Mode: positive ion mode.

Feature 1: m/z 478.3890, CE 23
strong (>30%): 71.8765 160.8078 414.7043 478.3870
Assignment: Tentative composition C29H52NO4+. Much of the strong signal is not assigned to this ion. The spectrum may be mixed. Retention time: 325 s.

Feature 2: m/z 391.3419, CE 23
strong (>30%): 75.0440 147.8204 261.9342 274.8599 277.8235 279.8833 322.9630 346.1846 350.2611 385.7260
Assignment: The ion is C22H47O5+. This scan alone may not settle the call. Much of the strong signal is not assigned to this ion. The spectrum may be mixed. Retention time: 319 s.

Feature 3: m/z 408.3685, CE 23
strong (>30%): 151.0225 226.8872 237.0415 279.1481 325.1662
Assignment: Tentative composition C22H50NO5+. Another ion of the same compound would help confirm this. Much of the strong signal is not assigned to this ion. Retention time: 321 s.

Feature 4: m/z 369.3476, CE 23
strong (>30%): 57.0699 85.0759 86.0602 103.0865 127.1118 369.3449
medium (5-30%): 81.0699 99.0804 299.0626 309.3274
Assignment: Likely formula C22H44N2O2 ([M+H]+, ion C22H45N2O2+). Estimated probability 0.87. The spectrum may be mixed. Retention time: 329 s.
Peak formulas, by exact mass: m/z 57.0699 C4H9+; m/z 81.0699 C6H9+; m/z 85.0759 C4H9N2+; m/z 86.0602 C4H8NO+; m/z 99.0804 C6H11O+; m/z 103.0865 C4H11N2O+; m/z 127.1118 C8H15O+; m/z 369.3449 precursor
Structure candidates for C22H44N2O2 [M+H]+, most likely first: CCCCCCCCCCCCCCCCCC(=O)NCCNC(C)=O (in silico), p=0.19; something else, p=0.81

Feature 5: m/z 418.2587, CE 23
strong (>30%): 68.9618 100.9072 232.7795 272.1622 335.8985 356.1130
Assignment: Tentative composition C24H36NO5+. Another ion of the same compound would help confirm this. Much of the strong signal is not assigned to this ion. Retention time: 330 s.

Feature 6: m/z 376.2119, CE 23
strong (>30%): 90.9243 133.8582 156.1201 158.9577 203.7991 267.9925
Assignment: Tentative composition C21H30NO5+. Another ion of the same compound would help confirm this. Much of the strong signal is not assigned to this ion. Retention time: 327 s.

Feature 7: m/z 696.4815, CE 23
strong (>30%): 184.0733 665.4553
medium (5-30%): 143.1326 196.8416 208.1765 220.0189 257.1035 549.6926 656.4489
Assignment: Tentative composition C35H71NO10P+. Another ion of the same compound would help confirm this. Estimated probability 0.55. Retention time: 319 s.
Peak formulas, by exact mass: m/z 184.0733 C5H15NO4P+; m/z 656.4489 C32H67NO10P+

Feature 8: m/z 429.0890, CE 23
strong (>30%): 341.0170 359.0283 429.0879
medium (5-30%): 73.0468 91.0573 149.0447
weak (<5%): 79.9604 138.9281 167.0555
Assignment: Likely siloxane background ion. Estimated probability 0.95. Retention time: 318 s.

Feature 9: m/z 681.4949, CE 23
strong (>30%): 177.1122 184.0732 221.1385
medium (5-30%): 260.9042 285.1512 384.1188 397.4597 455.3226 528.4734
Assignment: Tentative formulas, best first: C40H65N4O5+ (score 0.14, explains 75%). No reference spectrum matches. Retention time: 322 s.

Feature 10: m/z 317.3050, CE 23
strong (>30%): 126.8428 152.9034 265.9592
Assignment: Tentative composition C19H41O3+. Much of the strong signal is not assigned to this ion. Retention time: 331 s.

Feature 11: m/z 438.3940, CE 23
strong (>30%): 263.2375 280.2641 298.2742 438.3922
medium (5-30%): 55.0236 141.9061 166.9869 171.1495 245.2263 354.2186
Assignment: Tentative formulas, best first: C27H52NO3+ (score 0.82, explains 46%). If right, neutral C27H51NO3, [M+H]+. Under C27H52NO3+: fragment formulas: 298.2742 C18H36NO2+, 280.2641 C18H34NO+, 263.2375 C18H31O+. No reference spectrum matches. Retention time: 318 s.

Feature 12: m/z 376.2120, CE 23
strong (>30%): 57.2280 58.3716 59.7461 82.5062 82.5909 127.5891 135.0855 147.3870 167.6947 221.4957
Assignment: Tentative composition C21H30NO5+. Another ion of the same compound would help confirm this. Much of the strong signal is not assigned to this ion. Retention time: 316 s.

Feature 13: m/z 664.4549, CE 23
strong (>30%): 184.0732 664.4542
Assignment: Likely formula C34H66NO9P ([M+H]+, ion C34H67NO9P+). Estimated probability 0.84. Retention time: 317 s.
Peak formulas, by exact mass: m/z 184.0732 C5H15NO4P+; m/z 664.4542 precursor

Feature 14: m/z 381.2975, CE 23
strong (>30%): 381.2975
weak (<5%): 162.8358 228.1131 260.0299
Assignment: Tentative composition C21H42NaO4+. Another ion of the same compound would help confirm this. Retention time: 328 s.

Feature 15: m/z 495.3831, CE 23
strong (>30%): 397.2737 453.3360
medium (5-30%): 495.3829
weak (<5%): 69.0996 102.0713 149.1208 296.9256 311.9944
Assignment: Tentative composition C33H51O3+. This scan alone may not settle the call. Estimated probability 0.84. Retention time: 325 s.
Peak formulas, by exact mass: m/z 397.2737 C26H37O3+; m/z 453.3360 C30H45O3+; m/z 495.3829 precursor

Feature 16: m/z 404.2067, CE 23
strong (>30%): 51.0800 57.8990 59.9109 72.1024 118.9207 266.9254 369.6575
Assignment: Tentative composition C22H30NO6+. This scan alone may not settle the call. Much of the strong signal is not assigned to this ion. Retention time: 326 s.

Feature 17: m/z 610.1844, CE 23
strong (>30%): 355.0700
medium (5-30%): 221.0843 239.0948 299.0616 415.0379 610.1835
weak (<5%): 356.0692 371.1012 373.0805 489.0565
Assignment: Likely siloxane background ion. Estimated probability 0.95. Retention time: 325 s.

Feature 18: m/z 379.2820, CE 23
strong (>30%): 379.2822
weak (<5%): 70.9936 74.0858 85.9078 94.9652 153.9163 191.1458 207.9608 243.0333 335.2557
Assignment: Tentative composition C21H40NaO4+. Another ion of the same compound would help confirm this. Retention time: 317 s.

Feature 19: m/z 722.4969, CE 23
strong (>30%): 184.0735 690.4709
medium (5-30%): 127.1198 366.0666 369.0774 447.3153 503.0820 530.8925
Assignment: Tentative composition C37H73NO10P+. Class: Glycerophospholipids. Estimated probability 0.78. Retention time: 323 s.
Peak formulas, by exact mass: m/z 184.0735 C5H15NO4P+; m/z 690.4709 C36H69NO9P+

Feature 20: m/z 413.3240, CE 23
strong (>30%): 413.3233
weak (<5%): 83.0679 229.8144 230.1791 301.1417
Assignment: The ion is C22H46NaO5+. Another ion of the same compound would help confirm this. Retention time: 319 s.

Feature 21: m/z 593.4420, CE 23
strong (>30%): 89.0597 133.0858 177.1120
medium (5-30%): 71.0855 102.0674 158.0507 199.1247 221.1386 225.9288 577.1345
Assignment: Tentative formulas, best first: C35H61O7+ (score 0.32, explains 55%). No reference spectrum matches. Retention time: 327 s.

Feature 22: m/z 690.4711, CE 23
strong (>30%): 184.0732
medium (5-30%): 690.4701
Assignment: Likely the lipid PS 30:0 (C36H70NO10P, [M+H-H2O]+). This scan alone may not settle the call. Estimated probability 0.77. Retention time: 329 s.
Peak formulas, by exact mass: m/z 184.0732 C5H15NO4P+; m/z 690.4701 precursor

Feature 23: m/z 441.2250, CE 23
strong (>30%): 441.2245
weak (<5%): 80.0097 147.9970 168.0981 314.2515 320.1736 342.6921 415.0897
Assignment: Tentative composition C24H34NaO6+. Another ion of the same compound would help confirm this. Retention time: 326 s.

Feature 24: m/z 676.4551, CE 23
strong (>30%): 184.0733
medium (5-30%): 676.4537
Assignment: Tentative composition C35H67NO9P+. Class: Glycerophospholipids. Estimated probability 0.82. Retention time: 318 s.
Peak formulas, by exact mass: m/z 184.0733 C5H15NO4P+; m/z 676.4537 precursor

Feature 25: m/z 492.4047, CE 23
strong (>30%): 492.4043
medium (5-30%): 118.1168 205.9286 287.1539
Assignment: Tentative composition C30H54NO4+. This scan alone may not settle the call. Retention time: 326 s.

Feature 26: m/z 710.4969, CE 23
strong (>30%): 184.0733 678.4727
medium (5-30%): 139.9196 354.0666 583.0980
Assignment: Tentative composition C36H73NO10P+. Another ion of the same compound would help confirm this. Estimated probability 0.52. Retention time: 331 s.
Peak formulas, by exact mass: m/z 184.0733 C5H15NO4P+

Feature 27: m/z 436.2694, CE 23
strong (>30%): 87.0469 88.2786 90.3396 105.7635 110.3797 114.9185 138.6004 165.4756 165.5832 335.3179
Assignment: Tentative composition C24H38NO6+. This scan alone may not settle the call. Much of the strong signal is not assigned to this ion. Retention time: 322 s.

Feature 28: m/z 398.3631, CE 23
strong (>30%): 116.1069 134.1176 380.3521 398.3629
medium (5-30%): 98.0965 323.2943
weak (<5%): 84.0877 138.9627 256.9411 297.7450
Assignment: A weak lead: FA 18:1 amide of diisopropanolamine, C24H47NO3, [M+H]+. Estimated probability 0.62. Retention time: 324 s.
Peak formulas, by exact mass: m/z 98.0965 C6H12N+; m/z 116.1069 C6H14NO+; m/z 134.1176 C6H16NO2+; m/z 323.2943 C21H39O2+; m/z 380.3521 C24H46NO2+; m/z 398.3629 precursor

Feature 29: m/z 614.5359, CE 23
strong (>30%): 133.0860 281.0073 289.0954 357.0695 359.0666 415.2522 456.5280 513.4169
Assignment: The ion is C36H72NO6+. This scan alone may not settle the call. Retention time: 328 s.

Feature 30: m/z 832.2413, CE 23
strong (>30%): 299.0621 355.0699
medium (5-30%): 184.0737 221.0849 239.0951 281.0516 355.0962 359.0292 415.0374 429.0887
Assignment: Likely siloxane background ion. Estimated probability 0.95. Retention time: 320 s.

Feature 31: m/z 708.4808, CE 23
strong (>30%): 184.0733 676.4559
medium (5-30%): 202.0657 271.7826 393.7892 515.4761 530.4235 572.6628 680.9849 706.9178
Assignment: Tentative composition C36H71NO10P+. Estimated probability 0.60. Retention time: 315 s.
Peak formulas, by exact mass: m/z 184.0733 C5H15NO4P+; m/z 676.4559 C35H67NO9P+

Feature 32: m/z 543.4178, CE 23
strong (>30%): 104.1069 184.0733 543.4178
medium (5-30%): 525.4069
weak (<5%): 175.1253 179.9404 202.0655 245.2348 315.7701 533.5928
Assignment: Losses from the precursor: H2O to 525.4069. Tentative formulas, best first: C30H59N2O4S+ (score 0.23, explains 77%). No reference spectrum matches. Retention time: 320 s.

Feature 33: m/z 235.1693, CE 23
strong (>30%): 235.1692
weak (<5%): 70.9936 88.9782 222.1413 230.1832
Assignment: Tentative composition C15H23O2+. Retention time: 325 s.

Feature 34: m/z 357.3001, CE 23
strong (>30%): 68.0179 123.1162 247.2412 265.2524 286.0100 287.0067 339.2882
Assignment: Tentative composition C21H41O4+. Retention time: 317 s.

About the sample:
Source: Homo sapiens
Mass spectrometer: Thermo Orbitrap Exploris 240
Run details: material: cultured fibroblast cells; time: 24 hours post infection; treatment: HCMV infection (TB40/E-GFP); strain: HFF-hTERT fibroblasts
Project: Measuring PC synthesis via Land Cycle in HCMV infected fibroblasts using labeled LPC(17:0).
